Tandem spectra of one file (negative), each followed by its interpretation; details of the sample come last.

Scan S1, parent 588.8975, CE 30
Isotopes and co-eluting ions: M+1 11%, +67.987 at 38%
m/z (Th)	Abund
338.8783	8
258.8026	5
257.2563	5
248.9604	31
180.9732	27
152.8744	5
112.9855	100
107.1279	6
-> Likely inorganic or metal-containing ion. Confidence 0.80. Eluted at 3.9 min.

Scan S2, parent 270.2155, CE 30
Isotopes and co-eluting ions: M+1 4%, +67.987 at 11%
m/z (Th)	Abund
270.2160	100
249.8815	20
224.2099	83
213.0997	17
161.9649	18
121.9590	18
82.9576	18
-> Composition C16H29O3-; not identified further. The selected precursor is its M+1 isotope peak. Eluted at 3.9 min.

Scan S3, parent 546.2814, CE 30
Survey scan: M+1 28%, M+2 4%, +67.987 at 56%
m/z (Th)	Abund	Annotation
478.2942	14
410.3107	4
281.2486	100	C18H33O2-
214.0485	3
196.0379	5
-> Probably LPE 18:1, C23H46NO7P, as [M-H+HCOONa]-. This ion alone may not settle the call. Confidence 0.85. Eluted at 3.9 min.

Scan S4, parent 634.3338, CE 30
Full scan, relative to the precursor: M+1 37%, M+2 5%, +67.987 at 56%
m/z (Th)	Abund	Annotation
395.1102	3
291.7886	3
281.2483	6	C18H33O2-
189.9468	2
174.1007	3
139.1686	3
112.9854	100	C2H2NaO4-
90.8745	2
-> Best ion formula, uncertain: C28H54NNaO11P-. This ion alone may not settle the call. Confidence 0.81. Eluted at 3.9 min.

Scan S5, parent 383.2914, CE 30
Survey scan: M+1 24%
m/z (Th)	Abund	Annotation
383.2919	80	C21H39N2O4- precursor
380.1879	7
364.9666	8
339.3026	12	C20H39N2O2- loss of CO2
332.2079	8
321.2905	100	C20H37N2O- loss of CH2O3
257.0873	9
254.2489	35	C16H32NO-
222.1841	8
178.9491	9
145.0615	100	C5H9N2O3-
145.0136	8
128.0351	14	C5H6NO3-
127.0512	94	C5H7N2O2-
101.0715	9	C4H9N2O-
75.0462	10	C3H7O2-
-> [M-H]- of C21H40N2O4; probably Gln-C16:0, CCCCCCCCCCCCCCCC(=O)NC(CCC(N)=O)C(=O)O or a near isomer. Class: Carboxylic acids and derivatives. Confidence 0.84. Eluted at 3.9 min.
Structure candidates for C21H40N2O4 [M-H]-, most likely first: Gln-C16:0, CCCCCCCCCCCCCCCC(=O)NC(CCC(N)=O)C(=O)O (84%) | other (16%)

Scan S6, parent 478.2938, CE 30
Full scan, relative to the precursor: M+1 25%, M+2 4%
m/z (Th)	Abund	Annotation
478.2942	2	C23H45NO7P- precursor
281.2487	100	C18H33O2-
214.0486	2
196.0380	5	C5H11NO5P-
140.0118	1
-> A weak lead: LPE 18:1, C23H46NO7P, [M-H]-. Confidence 0.56. Eluted at 3.9 min.

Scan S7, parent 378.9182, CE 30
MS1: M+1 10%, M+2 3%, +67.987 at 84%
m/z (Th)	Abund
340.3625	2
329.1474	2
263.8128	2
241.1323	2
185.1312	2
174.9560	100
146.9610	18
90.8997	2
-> Likely inorganic or metal-containing ion. Confidence 0.65. Eluted at 3.9 min.

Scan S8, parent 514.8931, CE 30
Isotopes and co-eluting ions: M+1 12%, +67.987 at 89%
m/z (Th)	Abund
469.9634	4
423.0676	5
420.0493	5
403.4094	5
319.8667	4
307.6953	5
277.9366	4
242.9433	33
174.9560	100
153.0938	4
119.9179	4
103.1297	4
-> Likely inorganic or metal-containing ion. Confidence 0.65. Eluted at 3.9 min.

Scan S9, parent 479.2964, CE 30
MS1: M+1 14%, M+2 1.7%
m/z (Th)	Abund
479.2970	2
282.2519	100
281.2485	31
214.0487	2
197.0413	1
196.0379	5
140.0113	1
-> Composition C23H45NO7P-; not identified further. The selected precursor is its M+1 isotope peak. Eluted at 3.9 min.

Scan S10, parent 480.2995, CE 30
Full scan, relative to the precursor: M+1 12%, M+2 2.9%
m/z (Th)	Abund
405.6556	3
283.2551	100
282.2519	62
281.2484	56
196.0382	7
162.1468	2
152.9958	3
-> A weak lead: LPE 18:1, C23H46NO7P, [M-H]-. The selected precursor is its M+2 isotope peak. Confidence 0.51. Eluted at 3.9 min.

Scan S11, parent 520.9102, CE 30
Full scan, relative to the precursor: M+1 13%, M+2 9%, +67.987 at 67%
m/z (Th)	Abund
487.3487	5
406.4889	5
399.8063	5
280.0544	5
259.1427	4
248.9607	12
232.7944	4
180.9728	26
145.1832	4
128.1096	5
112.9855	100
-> Likely inorganic or metal-containing ion. Confidence 0.80. Eluted at 3.9 min.

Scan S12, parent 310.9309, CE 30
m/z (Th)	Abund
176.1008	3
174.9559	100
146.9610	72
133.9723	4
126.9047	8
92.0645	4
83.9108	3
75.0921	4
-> Likely inorganic or metal-containing ion. A better scan would help confirm this. Confidence 0.78. The spectrum may be mixed. Eluted at 3.9 min.

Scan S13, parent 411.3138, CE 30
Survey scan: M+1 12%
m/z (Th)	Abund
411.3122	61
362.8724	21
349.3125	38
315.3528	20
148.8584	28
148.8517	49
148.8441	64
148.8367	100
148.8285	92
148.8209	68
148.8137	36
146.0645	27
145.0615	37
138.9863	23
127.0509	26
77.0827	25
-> Best ion formula, uncertain: C23H41N2O4-. The selected precursor is its M+2 isotope peak. Eluted at 3.9 min.

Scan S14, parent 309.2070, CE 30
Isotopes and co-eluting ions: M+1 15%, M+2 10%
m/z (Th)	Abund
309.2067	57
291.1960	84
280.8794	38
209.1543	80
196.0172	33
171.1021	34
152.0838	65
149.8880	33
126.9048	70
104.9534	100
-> Best ion formula, uncertain: C18H29O4-. Eluted at 3.9 min.

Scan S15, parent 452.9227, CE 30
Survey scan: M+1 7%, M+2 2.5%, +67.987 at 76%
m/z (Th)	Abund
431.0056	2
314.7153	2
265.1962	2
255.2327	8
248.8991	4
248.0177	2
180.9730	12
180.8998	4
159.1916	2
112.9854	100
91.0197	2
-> Likely inorganic or metal-containing ion. Confidence 0.80. Eluted at 3.9 min.

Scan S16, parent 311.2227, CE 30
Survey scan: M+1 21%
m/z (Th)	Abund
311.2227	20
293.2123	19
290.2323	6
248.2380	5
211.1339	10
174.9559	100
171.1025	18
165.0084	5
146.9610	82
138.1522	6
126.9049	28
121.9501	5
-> Best ion formula, uncertain: C18H31O4-. May be an in-source fragment. Some main peaks are unassigned, so the spectrum may be mixed. Eluted at 3.9 min.

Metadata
Species: Helicoverpa armigera
Mass spectrometer: Thermo Fusion Tribrid Orbitrap
Medium: artificial diet
Treatment: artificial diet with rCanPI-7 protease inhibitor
Time: early response (0.5-6 h)
Material: whole larvae
Method: negative mode
Sample: chromatography: Reversed phase; ACQUITY UPLC HSS T3 (100 x 2.1mm,1.8um)
Project: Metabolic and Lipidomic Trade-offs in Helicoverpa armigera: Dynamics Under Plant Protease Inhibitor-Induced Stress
